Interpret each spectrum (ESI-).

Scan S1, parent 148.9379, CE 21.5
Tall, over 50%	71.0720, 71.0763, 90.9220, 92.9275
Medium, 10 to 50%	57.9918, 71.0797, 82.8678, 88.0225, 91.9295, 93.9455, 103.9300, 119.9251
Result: Reads as inorganic or metal-containing ion. Confidence 0.80. The spectrum may be mixed. Observed at 4.3 min.

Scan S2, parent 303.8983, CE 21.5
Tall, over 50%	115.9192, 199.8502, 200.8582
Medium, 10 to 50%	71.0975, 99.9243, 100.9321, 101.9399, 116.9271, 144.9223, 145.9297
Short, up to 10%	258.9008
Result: Reads as inorganic or metal-containing ion. Confidence 0.80. Observed at 4.3 min.

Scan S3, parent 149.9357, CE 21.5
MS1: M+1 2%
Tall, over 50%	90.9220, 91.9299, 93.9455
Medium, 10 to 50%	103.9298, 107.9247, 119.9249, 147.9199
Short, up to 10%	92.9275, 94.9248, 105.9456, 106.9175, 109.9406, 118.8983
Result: Reads as inorganic or metal-containing ion. Confidence 0.80. Observed at 4.3 min.

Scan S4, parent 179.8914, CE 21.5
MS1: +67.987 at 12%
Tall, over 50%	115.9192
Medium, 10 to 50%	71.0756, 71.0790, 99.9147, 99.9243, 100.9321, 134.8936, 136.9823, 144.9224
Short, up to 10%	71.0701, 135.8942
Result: Reads as inorganic or metal-containing ion. Confidence 0.80. Observed at 4.3 min.

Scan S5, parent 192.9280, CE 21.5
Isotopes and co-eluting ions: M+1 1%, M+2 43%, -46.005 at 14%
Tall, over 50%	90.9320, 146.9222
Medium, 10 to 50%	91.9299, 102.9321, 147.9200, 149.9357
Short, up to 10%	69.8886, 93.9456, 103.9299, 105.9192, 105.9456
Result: Reads as inorganic or metal-containing ion. Confidence 0.80. Observed at 4.3 min.

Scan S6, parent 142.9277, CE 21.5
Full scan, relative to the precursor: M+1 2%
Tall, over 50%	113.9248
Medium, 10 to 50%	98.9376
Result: Reads as inorganic or metal-containing ion. A better scan would help confirm this. Confidence 0.78. Observed at 4.3 min.

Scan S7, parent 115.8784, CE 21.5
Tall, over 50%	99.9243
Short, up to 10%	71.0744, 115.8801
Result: Reads as inorganic or metal-containing ion. A better scan would help confirm this. Confidence 0.78. The spectrum may be mixed. Observed at 4.3 min.

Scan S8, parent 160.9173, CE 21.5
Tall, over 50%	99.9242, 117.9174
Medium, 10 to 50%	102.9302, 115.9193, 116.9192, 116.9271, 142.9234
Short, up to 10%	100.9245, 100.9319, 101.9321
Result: Reads as inorganic or metal-containing ion. Confidence 0.80. The spectrum may be mixed. Observed at 4.4 min.

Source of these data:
Organism: Solanum lycopersicum
Acquired on: Thermo Q Exactive Plus Orbitrap
Study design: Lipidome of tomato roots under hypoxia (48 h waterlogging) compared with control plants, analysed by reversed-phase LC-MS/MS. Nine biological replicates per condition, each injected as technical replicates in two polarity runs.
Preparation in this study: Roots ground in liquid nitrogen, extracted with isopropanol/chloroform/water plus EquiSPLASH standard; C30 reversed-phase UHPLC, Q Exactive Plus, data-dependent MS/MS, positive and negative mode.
Strain: Moneymaker
Treatment: control (no waterlogging)
Material: roots
Method: C30 reversed phase, negative mode
Extract: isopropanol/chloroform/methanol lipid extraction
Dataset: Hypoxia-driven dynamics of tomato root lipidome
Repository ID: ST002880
